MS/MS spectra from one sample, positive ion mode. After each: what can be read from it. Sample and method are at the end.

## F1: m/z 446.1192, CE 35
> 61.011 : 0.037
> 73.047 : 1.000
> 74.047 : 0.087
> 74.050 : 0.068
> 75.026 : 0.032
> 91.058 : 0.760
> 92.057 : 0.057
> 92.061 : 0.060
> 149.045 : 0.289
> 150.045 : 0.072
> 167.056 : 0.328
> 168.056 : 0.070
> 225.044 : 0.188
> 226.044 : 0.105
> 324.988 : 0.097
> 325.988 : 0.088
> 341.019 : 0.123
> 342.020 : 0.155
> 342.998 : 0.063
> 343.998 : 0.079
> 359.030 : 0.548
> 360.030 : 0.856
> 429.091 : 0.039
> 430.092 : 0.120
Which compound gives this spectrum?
Likely siloxane background ion. Observed at 766 s.

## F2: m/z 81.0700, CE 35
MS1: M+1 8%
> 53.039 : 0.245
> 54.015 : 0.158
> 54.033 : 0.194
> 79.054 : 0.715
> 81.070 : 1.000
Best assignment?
The ion is C6H9+. Observed at 766 s.

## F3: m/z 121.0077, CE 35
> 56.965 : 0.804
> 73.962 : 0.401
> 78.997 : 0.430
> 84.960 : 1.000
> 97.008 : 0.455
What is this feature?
Likely inorganic or metal-containing ion. The spectrum may be mixed. Observed at 766 s.

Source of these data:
Species: Vibrio cholerae
Acquired on: Thermo Fusion Orbitrap
Sample metadata: strain: N16961 background; method: rp pos; material: bacterial cells; factor: mutanat; sample source: Bacterial origin
Dataset: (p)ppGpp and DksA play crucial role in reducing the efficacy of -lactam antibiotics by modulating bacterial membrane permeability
